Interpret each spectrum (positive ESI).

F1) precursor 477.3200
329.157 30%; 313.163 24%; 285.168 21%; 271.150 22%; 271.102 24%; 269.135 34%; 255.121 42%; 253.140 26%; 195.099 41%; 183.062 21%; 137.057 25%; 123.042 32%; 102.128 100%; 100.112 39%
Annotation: Best ion formula, uncertain: C28H45O6+. This scan alone may not settle the call. Some main peaks are unassigned, so the spectrum may be mixed. tR 5.3 min.

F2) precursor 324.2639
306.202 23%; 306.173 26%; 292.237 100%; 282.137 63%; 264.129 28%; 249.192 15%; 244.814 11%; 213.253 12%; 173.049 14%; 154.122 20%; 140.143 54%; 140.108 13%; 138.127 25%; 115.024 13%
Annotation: Best ion formula, uncertain: C18H34N3O2+. tR 5.4 min.

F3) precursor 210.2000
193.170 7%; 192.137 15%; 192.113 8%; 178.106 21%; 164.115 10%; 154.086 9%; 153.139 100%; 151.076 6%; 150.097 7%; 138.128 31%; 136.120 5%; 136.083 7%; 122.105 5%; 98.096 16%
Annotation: No confident formula. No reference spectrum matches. tR 5.4 min.

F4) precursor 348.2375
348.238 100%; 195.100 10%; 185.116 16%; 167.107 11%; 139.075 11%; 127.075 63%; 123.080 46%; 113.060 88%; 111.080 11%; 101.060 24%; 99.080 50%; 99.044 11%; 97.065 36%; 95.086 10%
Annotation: Best ion formula, uncertain: C17H34NO6+. tR 5.4 min.
Assigned peaks: 95.086 C7H11+ | 97.065 C6H9O+ | 99.044 C5H7O2+ | 99.080 C6H11O+ | 101.060 C5H9O2+ | 111.080 C7H11O+ | 113.060 C6H9O2+ | 123.080 C8H11O+ | 127.075 C7H11O2+ | 139.075 C8H11O2+ | 167.107 C10H15O2+ | 185.116 C10H17O3+ | 348.238 precursor

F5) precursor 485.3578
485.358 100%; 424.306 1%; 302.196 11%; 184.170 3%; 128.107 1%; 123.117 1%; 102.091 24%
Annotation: Likely CC1(C)CC(OC(=O)CCC(=O)OC2CC(C)(C)N(CCO)C(C)(C)C2)CC(C)(C)N1CCO (C26H48N2O6, [M+H]+). tR 5.4 min.
Assigned peaks: 102.091 C5H12NO+ | 123.117 C9H15+ | 128.107 C7H14NO+ | 184.170 C11H22NO+ (*C1CC(C)(C)N(CCO)C(C)(C)C1) | 302.196 C15H28NO5+ (*OC(=O)CCC(=O)OC1CC(C)(C)N(CCO)C(C)(C)C1) | 485.358 precursor
Chance of each structure for C26H48N2O6 [M+H]+: 0.72 CC1(C)CC(OC(=O)CCC(=O)OC2CC(C)(C)N(CCO)C(C)(C)C2)CC(C)(C)N1CCO | 0.04 CCON1C(C)(C)CC(OC(=O)CCC(=O)OC2CC(C)(C)N(OCC)C(C)(C)C2)CC1(C)C | 0.24 something else

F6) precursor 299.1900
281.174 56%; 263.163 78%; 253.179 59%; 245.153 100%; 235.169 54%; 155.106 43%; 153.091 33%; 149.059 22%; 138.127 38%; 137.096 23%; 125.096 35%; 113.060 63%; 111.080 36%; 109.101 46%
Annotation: Small ions: 138.127 C9H16N+, 109.101 C8H13+. No confident formula. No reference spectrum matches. tR 5.5 min.

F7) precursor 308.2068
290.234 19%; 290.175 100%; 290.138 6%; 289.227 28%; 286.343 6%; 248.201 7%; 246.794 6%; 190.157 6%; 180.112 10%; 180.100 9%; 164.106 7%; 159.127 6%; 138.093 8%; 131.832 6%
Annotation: Best ion formula, uncertain: C14H30NO6+. The call may need more than this one scan. tR 5.5 min.

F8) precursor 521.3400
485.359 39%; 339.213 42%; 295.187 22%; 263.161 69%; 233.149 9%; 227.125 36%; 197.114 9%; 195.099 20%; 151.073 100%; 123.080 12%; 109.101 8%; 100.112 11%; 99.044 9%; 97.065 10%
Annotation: Small ions: 109.101 C8H13+, 100.112 C6H14N+, 99.044 C5H7O2+. No confident formula. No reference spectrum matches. tR 5.6 min.

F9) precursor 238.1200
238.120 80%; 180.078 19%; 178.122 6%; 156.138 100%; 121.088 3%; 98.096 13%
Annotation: Small ions: 98.096 C6H12N+. Tentative formulas, best first: C9H21NO4P+ (72% of fragment height). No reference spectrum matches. tR 5.6 min.

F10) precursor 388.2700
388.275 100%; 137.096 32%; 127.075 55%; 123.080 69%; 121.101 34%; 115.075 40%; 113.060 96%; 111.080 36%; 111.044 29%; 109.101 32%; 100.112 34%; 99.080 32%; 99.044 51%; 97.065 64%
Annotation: Small ions: 121.101 C9H13+, 111.044 C6H7O2+, 109.101 C8H13+, 100.112 C6H14N+. Tentative formulas, best first: C20H38NO6+ (84% of fragment height). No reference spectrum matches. tR 5.7 min.

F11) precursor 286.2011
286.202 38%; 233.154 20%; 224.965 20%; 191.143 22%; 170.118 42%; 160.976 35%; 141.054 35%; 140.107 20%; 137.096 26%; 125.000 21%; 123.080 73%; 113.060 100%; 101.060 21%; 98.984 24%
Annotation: Best ion formula, uncertain: C15H28NO4+. This scan alone may not settle the call. tR 5.7 min.
Assigned peaks: 101.060 C5H9O2+ | 113.060 C6H9O2+ | 123.080 C8H11O+ | 137.096 C9H13O+ | 140.107 C8H14NO+ | 141.054 C7H9O3+ | 170.118 C9H16NO2+ | 191.143 C13H19O+ | 233.154 C15H21O2+ | 286.202 precursor

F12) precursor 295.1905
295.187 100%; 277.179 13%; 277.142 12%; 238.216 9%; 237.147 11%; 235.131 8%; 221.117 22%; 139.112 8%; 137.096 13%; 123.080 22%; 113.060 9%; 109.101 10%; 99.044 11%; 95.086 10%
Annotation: Precursor loses H2O to 277.179. Small ions: 109.101 C8H13+, 95.086 C7H11+. No confident formula. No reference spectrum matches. tR 5.8 min.

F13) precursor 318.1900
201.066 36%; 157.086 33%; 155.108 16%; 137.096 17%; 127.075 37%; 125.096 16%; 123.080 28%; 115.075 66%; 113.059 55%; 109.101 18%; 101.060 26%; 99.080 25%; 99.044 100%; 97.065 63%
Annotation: Best ion formula, uncertain: C15H28NO6+. tR 5.8 min.
Assigned peaks: 97.065 C6H9O+ | 99.044 C5H7O2+ | 99.080 C6H11O+ | 101.060 C5H9O2+ | 109.101 C8H13+ | 113.059 C6H9O2+ | 115.075 C6H11O2+ | 123.080 C8H11O+ | 125.096 C8H13O+ | 127.075 C7H11O2+ | 137.096 C9H13O+ | 157.086 C8H13O3+

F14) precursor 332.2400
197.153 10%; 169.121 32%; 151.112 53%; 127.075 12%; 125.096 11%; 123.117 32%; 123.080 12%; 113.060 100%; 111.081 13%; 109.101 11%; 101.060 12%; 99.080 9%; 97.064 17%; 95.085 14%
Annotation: Small ions: 123.117 C9H15+, 111.081 C7H11O+, 109.101 C8H13+, 101.060 C5H9O2+, 95.085 C7H11+. No confident formula. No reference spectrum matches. tR 5.8 min.

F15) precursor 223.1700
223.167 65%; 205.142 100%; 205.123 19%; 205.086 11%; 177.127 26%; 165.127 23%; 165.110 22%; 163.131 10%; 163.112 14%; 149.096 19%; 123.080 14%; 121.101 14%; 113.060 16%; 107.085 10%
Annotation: Precursor loses C2H6O to 177.127. Small ions: 121.101 C9H13+, 107.085 C8H11+. No confident formula. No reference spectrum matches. tR 5.8 min.

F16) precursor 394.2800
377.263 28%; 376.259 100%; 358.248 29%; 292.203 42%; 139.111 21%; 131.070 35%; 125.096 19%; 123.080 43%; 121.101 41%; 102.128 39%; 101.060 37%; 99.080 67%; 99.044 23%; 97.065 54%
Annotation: Small ions: 121.101 C9H13+, 102.128 C6H16N+. No confident formula. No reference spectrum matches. tR 5.9 min.

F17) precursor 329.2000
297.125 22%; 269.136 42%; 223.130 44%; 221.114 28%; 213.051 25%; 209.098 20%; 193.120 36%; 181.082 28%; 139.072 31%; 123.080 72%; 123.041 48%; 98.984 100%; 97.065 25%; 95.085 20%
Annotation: Small ions: 95.085 C7H11+. No confident formula. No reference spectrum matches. tR 5.9 min.

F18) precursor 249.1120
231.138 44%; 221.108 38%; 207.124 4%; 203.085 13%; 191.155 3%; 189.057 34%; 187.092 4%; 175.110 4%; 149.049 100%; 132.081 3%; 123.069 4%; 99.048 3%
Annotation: Ion formula C14H17O4+; adduct and structure open. This scan alone may not settle the call. Some main peaks are unassigned, so the spectrum may be mixed. tR 6.0 min.

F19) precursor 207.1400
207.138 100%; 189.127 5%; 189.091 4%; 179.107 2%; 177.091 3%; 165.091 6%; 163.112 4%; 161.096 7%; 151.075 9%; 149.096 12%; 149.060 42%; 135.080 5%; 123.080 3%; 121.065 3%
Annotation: Ion C13H19O2+, likely [M+H]+ of C13H18O2; structure open. tR 6.0 min.
Assigned peaks: 121.065 C8H9O+ | 123.080 C8H11O+ | 135.080 C9H11O+ | 149.060 C9H9O2+ | 149.096 C10H13O+ | 151.075 C9H11O2+ | 161.096 C11H13O+ | 163.112 C11H15O+ | 165.091 C10H13O2+ | 177.091 C11H13O2+ | 179.107 C11H15O2+ | 189.127 C13H17O+ | 207.138 precursor

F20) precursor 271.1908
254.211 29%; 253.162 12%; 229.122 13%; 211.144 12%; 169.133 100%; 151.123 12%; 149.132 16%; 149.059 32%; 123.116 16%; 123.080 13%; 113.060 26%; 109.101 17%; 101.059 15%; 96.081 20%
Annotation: Best ion formula, uncertain: C15H27O4+. Another ion of the same compound would help confirm this. tR 6.0 min.

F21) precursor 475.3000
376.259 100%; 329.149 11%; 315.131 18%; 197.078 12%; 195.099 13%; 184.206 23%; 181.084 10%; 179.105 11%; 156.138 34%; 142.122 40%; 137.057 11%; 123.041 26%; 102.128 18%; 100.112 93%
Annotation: Small ions: 156.138 C9H18NO+, 102.128 C6H16N+, 100.112 C6H14N+. No confident formula. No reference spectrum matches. tR 6.0 min.

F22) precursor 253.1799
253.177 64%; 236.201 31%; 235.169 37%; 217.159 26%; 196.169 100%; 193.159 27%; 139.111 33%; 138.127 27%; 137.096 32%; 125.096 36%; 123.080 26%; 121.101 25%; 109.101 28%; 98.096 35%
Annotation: Ion C15H25O3+, likely [M+H]+ of C15H24O3; structure open. tR 6.1 min.
Assigned peaks: 109.101 C8H13+ | 121.101 C9H13+ | 123.080 C8H11O+ | 125.096 C8H13O+ | 137.096 C9H13O+ | 139.111 C9H15O+ | 193.159 C13H21O+ | 217.159 C15H21O+ | 235.169 C15H23O2+ | 253.177 precursor

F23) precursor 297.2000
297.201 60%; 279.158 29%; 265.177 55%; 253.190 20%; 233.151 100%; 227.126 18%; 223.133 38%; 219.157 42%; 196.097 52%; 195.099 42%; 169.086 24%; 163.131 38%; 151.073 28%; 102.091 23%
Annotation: No confident formula. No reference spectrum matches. tR 6.1 min.

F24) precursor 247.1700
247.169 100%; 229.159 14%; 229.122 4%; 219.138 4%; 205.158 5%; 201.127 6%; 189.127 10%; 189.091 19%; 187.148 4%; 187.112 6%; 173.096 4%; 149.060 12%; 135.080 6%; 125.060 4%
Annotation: Ion C16H23O2+, likely [M+H]+ of C16H22O2; structure open. tR 6.2 min.
Assigned peaks: 125.060 C7H9O2+ | 135.080 C9H11O+ | 149.060 C9H9O2+ | 173.096 C12H13O+ | 187.112 C13H15O+ | 187.148 C14H19+ | 189.091 C12H13O2+ | 189.127 C13H17O+ | 201.127 C14H17O+ | 205.158 C14H21O+ | 219.138 C14H19O2+ | 229.159 C16H21O+ | 247.169 precursor

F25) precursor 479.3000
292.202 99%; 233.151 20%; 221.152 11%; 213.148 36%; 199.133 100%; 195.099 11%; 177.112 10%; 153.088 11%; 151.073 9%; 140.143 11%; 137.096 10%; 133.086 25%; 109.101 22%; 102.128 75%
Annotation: Small ions: 140.143 C9H18N+, 109.101 C8H13+, 102.128 C6H16N+. No confident formula. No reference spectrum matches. tR 6.4 min.

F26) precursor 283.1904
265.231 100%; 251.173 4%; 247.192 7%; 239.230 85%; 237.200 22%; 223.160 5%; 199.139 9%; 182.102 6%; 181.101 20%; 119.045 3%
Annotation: Best ion formula, uncertain: C16H27O4+. This scan alone may not settle the call. Some main peaks are unassigned, so the spectrum may be mixed. tR 6.4 min.

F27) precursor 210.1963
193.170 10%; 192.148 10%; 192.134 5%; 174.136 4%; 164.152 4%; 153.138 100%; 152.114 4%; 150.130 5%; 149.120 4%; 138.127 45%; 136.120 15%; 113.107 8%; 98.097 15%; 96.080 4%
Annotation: Best ion formula, uncertain: C12H24N3+. tR 6.5 min.
Assigned peaks: 96.080 C6H10N+ | 98.097 C6H12N+ | 113.107 C6H13N2+ | 138.127 C9H16N+ | 153.138 C9H17N2+ | 193.170 C12H21N2+
Chance of each structure for C12H23N3 [M+H]+: 0.05 CC12CN3CC(C)(CN(C1)C3(C)C)C2N | 0.04 CC(C)C12CN3CN(CC(C)(C3)C1N)C2 | 0.03 CCCC12CN3CN(CC(C)(C3)C1N)C2 | 0.88 something else

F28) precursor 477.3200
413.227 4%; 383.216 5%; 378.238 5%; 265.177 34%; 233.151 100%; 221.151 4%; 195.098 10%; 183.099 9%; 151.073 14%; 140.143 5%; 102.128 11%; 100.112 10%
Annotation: Small ions: 140.143 C9H18N+, 102.128 C6H16N+, 100.112 C6H14N+. No confident formula. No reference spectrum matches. tR 6.5 min.

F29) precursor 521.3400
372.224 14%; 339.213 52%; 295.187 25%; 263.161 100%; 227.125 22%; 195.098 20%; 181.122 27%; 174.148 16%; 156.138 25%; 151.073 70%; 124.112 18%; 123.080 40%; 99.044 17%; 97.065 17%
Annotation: Small ions: 124.112 C8H14N+. No confident formula. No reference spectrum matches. tR 6.6 min.

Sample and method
Sample origin: Homo sapiens
MS platform: LTQ Orbitrap Velos
Method: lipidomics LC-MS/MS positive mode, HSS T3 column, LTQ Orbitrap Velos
Time: 0 h
Treatment: icMERS-CoV infection
Material: primary human airway epithelial cells
Data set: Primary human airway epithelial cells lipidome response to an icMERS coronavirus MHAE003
